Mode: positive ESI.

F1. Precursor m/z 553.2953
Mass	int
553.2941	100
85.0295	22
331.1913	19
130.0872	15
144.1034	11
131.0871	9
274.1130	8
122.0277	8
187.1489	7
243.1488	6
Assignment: Low-mass fragments fit 144.1034 C7H14NO2+, 131.0871 C10H11+, 130.0872 C6H12NO2+, 85.0295 C4H5O2+. No formula scored well. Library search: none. Elutes at 295 s.

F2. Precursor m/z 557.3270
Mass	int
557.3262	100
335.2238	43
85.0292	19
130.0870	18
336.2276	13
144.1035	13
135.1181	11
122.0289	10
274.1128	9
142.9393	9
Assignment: Low-mass fragments fit 144.1035 C7H14NO2+, 135.1181 C10H15+, 85.0292 C4H5O2+. No formula scored well. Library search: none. Elutes at 326 s.

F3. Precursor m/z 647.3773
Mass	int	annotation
471.3455	100	C28H48NaO4+
472.3468	36
647.3793	21	C34H56NaO10+ (precursor)
473.3465	6
645.3954	4
199.0201	4
469.3675	3
470.3749	3
321.2817	3
644.0118	2
Assignment: Ion C34H56NaO10+, likely [M+Na]+ of C34H56O10; structure open. Confidence 0.86. Elutes at 380 s.

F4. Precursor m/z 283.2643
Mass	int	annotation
93.0710	100	C7H9+
135.1178	97	C10H15+
121.1020	95	C9H13+
107.0867	89	C8H11+
95.0864	87	C7H11+
83.0868	72	C6H11+
149.1330	62	C11H17+
97.1019	61	C7H13+
97.0657	51	C6H9O+
69.0716	49
Assignment: Ion C18H35O2+, likely [M+H]+ of C18H34O2; structure open. Likely class: Fatty Acyls. Confidence 0.86. Elutes at 421 s.

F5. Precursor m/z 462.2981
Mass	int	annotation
290.2858	100	C20H36N+
308.2968	54	C20H38NO+
291.2865	19
388.2637	16	C20H39NO4P+ loss of C3H6O2
121.1035	14
155.0110	14	C3H8O5P+
462.2933	12
309.2985	11
147.1170	11	C11H15+
135.1178	10	C10H15+
Assignment: Probably LPE O-18:3, C23H44NO6P, as [M+H]+. Confidence 0.82. Elutes at 381 s.

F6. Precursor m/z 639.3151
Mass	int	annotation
463.2838	100	C28H40NaO4+
464.2847	37
639.3107	14	C34H48NaO10+ (precursor)
199.0201	12
217.0316	8	C6H10NaO7+
465.2910	8
577.3408	6
636.3822	5
189.1688	5
445.3044	5
Assignment: Ion C34H48NaO10+, likely [M+Na]+ of C34H48O10; structure open. This scan alone may not settle the call. Confidence 0.92. Elutes at 385 s.

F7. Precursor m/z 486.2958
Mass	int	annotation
443.2538	100	C21H41NaO6P+ loss of C2H5N
176.9939	32	C3H7NaO5P+
444.2564	31
445.2682	12
483.3590	12
104.1083	11	C5H14NO+
486.2894	8
425.2454	7	C21H39NaO5P+ loss of C2H7NO
184.0732	7
105.1114	7
Assignment: Probably LPE O-18:2, C23H46NO6P, as [M+Na]+. Confidence 0.85. Elutes at 402 s.

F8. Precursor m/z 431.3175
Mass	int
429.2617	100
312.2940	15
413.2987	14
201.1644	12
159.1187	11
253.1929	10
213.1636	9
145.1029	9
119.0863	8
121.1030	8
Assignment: Ion formula probably C27H43O4+. Much of the strong signal is not assigned to this ion. Elutes at 302 s.

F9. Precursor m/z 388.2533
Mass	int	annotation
126.0233	100	C2H8NO3S+
95.0868	15	C7H11+
85.0300	15
263.2379	13	C18H31O+
109.1035	12
81.0710	11	C6H9+
107.0858	9	C8H11+
161.1317	8
123.1190	8
163.1488	8	C12H19+
Assignment: Ion C20H38NO4S+, likely [M+H]+ of C20H37NO4S; structure open. Likely class: Fatty Acyls. Confidence 0.94. Elutes at 383 s.

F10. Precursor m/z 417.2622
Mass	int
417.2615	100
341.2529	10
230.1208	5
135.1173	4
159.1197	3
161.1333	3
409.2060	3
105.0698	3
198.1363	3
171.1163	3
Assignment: Ion C23H38NaO5+, likely [M+Na]+ of C23H38O5; structure open. Elutes at 290 s.

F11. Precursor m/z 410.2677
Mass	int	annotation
238.2534	100	C16H32N+
239.2578	20
256.2611	17
130.0515	9	C5H8NO3+
336.2348	9
131.0864	7	C10H11+
155.0108	6	C3H8O5P+
81.0720	6
147.1185	6	C11H15+
135.1177	5	C10H15+
Assignment: Probably LPE O-14:1, C19H40NO6P, as [M+H]+. Confidence 0.89. Elutes at 359 s.

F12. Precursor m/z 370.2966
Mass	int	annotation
85.0298	100	C4H5O2+
370.2965	31	C21H40NO4+ (precursor)
311.2237	15	C18H31O4+ loss of C3H9N
135.1175	11	C10H15+
144.1042	10
121.1002	7
86.0338	7
368.3499	7
209.1913	6	C14H25O+
103.0400	5	C4H7O3+
Assignment: A weak lead: CAR 14:1, C21H40NO4, [M]+. Confidence 0.57. Elutes at 347 s.

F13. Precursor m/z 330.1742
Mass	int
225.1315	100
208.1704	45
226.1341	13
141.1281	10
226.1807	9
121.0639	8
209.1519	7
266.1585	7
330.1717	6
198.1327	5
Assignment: Ranked ion formulas (unconfirmed): C16H28NO4S+ 0.47. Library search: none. Elutes at 284 s.

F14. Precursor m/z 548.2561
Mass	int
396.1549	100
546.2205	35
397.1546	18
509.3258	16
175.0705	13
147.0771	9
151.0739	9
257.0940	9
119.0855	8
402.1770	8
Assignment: Low-mass fragments fit 147.0771 C5H11N2O3+, 119.0855 C9H11+. No formula scored well. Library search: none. Elutes at 341 s.

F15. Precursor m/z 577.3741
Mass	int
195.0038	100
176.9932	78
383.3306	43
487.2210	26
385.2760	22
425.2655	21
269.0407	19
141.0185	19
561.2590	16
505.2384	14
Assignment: Ion formula probably C33H53O8+. This scan alone may not settle the call. Much of the strong signal is not assigned to this ion. Elutes at 382 s.

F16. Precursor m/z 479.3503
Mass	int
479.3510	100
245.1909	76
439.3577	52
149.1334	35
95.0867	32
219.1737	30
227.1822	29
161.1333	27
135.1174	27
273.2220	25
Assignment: Low-mass fragments fit 161.1333 C12H17+, 149.1334 C11H17+, 135.1174 C10H15+, 95.0867 C7H11+. No formula scored well. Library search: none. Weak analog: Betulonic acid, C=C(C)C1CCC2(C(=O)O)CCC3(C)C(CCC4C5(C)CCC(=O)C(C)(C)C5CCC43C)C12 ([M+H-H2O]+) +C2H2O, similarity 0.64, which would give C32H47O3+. Elutes at 445 s.

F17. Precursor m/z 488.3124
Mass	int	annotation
445.2695	100	C21H43NaO6P+ loss of C2H5N
447.2850	49	C21H45NaO6P+ loss of C2H3N
176.9933	30	C3H7NaO5P+
446.2753	23
488.3114	11	C23H48NNaO6P+ (precursor)
427.2607	9	C21H41NaO5P+ loss of C2H7NO
145.9968	8
448.2897	8
367.3152	7
485.3597	7
Assignment: A weak lead: LPE O-18:1, C23H48NO6P, [M+Na]+. Confidence 0.69. Elutes at 431 s.

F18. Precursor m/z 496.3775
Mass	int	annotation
322.3488	100	C22H44N+
155.0132	21
340.3608	20	C22H46NO+
323.3572	20
98.9852	19	H4O4P+
142.0264	10	C2H9NO4P+
173.0220	10	C3H10O6P+
341.3564	8
476.3525	7
494.3603	7
Assignment: Ion C25H55NO6P+, likely [M+H]+ of C25H54NO6P; structure open. Likely class: Glycerophospholipids. Confidence 0.99. Elutes at 472 s.

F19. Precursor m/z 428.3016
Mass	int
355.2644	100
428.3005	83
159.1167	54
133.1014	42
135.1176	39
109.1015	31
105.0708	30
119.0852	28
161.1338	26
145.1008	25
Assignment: Composition C23H42NO6+; not identified further. This scan alone may not settle the call. Elutes at 295 s.

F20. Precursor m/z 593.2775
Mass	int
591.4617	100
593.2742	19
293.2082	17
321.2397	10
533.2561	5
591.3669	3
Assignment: Ion formula probably C32H42NaO9+. This scan alone may not settle the call. Much of the strong signal is not assigned to this ion. Elutes at 489 s.

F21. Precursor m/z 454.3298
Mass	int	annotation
184.0737	100	C5H15NO4P+
104.1077	78	C5H14NO+
452.3142	46
125.0014	37	C2H6O4P+
454.3285	23	C22H49NO6P+ (precursor)
181.0270	21	C5H10O5P+
166.0630	19	C5H13NO3P+
86.0984	17
240.1015	16	C8H19NO5P+
105.1121	8
Assignment: Probably LPC O-14:0, C22H48NO6P, as [M+H]+. Confidence 0.77. Elutes at 365 s.

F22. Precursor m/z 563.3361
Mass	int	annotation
563.3361	100	C27H51N2O8S+ (precursor)
438.3210	82
126.0233	38	C2H8NO3S+
277.2150	25	C13H29N2O4+
121.1017	22	C9H13+
439.3248	18
481.3244	16
107.0867	16	C8H11+
147.1168	15	C11H15+
561.3416	12
Assignment: Ion formula probably C27H51N2O8S+. This scan alone may not settle the call. Confidence 0.69. Elutes at 292 s.
Possible structures for C27H50N2O8S [M+H]+ (probability): 0.11 C[N+](C)(C)CC(CC(=O)[O-])OC(=O)CCCCCCCC=CCCCCCCCC(=O)NCCS(=O)(=O)O (in silico) | 0.89 other

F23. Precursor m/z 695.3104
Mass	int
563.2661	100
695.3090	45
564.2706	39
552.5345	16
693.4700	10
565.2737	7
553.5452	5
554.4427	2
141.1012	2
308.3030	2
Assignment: [M+H]+ of C39H42N4O8; a weak lead is C=Cc1c(C)c2cc3[nH]c(cc4nc(cc5nc(cc1[nH]2)C(C)=C5CCC(=O)OC1OC(CO)C(O)C1O)C(CCC(=O)O)=C4C)c(C)c3C=C or something close to it. Confidence 0.50. Elutes at 430 s.
Possible structures for C39H42N4O8 [M+H]+ (probability): 0.41 C=Cc1c(C)c2cc3[nH]c(cc4nc(cc5nc(cc1[nH]2)C(C)=C5CCC(=O)OC1OC(CO)C(O)C1O)C(CCC(=O)O)=C4C)c(C)c3C=C | 0.03 C=CC1=C(C)C2=CC3=NC(=CC4=NC(=CC5=NC(=CC1=N2)C(C)=C5CC)C(C)=C4CCC(=O)O)C(CCC(=O)OC1OCC(O)C(O)C1O)=C3C (in silico) | 0.56 other

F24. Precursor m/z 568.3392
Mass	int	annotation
184.0740	100	C5H15NO4P+
104.1082	24	C5H14NO+
568.3376	15	C30H51NO7P+ (precursor)
507.2462	11
148.0046	10
125.0004	7	C2H6O4P+
185.0779	6
508.2513	5
86.0983	4
550.3267	4
Assignment: Probably LPC 22:6, C30H50NO7P, as [M+H]+. Confidence 0.82. Elutes at 378 s.

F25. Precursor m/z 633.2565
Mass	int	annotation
299.1403	100	C17H19N2O3+
633.2545	47	C33H37N4O9+ (precursor)
300.1428	23
429.1684	17	C22H25N2O7+
427.1482	14	C17H23N4O9+
255.1149	13	C15H15N2O2+
301.1203	10	C16H17N2O4+
327.1348	10	C18H19N2O4+
631.3477	7
205.0990	7	C11H13N2O2+
Assignment: Ion formula probably C33H37N4O9+. Confidence 0.66. Elutes at 313 s.

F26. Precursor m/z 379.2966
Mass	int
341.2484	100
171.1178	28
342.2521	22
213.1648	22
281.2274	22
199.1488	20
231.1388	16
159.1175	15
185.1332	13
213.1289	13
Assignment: Composition C22H39N2O3+; not identified further. This scan alone may not settle the call. Much of the strong signal is not assigned to this ion. Elutes at 289 s.

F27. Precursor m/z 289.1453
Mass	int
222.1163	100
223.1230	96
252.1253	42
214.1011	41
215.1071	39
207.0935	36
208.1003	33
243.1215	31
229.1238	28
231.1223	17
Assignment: Neutral losses: C2H4O2 to 229.1238. No formula scored well. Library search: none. Elutes at 500 s.

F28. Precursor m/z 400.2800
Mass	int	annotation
133.0616	100	C4H9N2O3+
211.2048	46
173.0573	37	C6H9N2O4+
87.0563	26	C3H7N2O+
116.0343	17	C4H6NO3+
74.0263	11
149.1318	10
130.0490	9
81.0701	9	C6H9+
107.0850	9
Assignment: [M+H]+ of C20H37N3O5; a weak lead is CCCCCCCCCCCCCC(=O)NCC(=O)NC(CC(N)=O)C(=O)O or something close to it. Likely class: Carboxylic acids and derivatives. Confidence 0.64. Elutes at 359 s.
Possible structures for C20H37N3O5 [M+H]+ (probability): 0.64 CCCCCCCCCCCCCC(=O)NCC(=O)NC(CC(N)=O)C(=O)O | 0.36 other

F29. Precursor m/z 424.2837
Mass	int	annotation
252.2704	100	C17H34N+
270.2805	36	C17H36NO+
253.2727	31
424.2809	16	C20H43NO6P+ (precursor)
406.2693	9
155.0120	7	C3H8O5P+
84.0806	7	C5H10N+
271.2916	6
254.2758	6
135.1150	5
Assignment: Ion C20H43NO6P+, likely [M+H]+ of C20H42NO6P; structure open. Likely class: Glycerophospholipids. Confidence 0.88. Elutes at 376 s.

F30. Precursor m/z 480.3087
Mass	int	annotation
308.2962	100	C20H38NO+
337.2743	32	C21H37O3+
309.2981	20
338.2772	11
306.2776	9
165.0912	5	C10H13O2+
184.0737	3
310.3004	3
104.1097	3
307.2823	2
Assignment: Ion C23H47NO7P+, likely [M+H]+ of C23H46NO7P; structure open. Likely class: Glycerophospholipids. Confidence 0.87. Elutes at 385 s.
Possible structures for C23H46NO7P [M+H]+ (probability): 0.49 GP-NAE 18:1, CCCCCCCCC=CCCCCCCCC(=O)NCCOP(=O)(O)OCC(O)CO | 0.03 CCCCCCCCC=CCCCCCCCC(=O)C(CN)OP(=O)(O)OCC(O)CO | 0.48 other

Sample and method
Source: Mus musculus
MS platform: maXis
Method: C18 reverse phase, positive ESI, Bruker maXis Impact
Material: feces
Time: day 15
Treatment: Salmonella infection
Sex: female
Health: unhealthy (Salmonella infected)
Extract: 50% methanol
Data set: SEED - Mouse Fecal Samples
Repository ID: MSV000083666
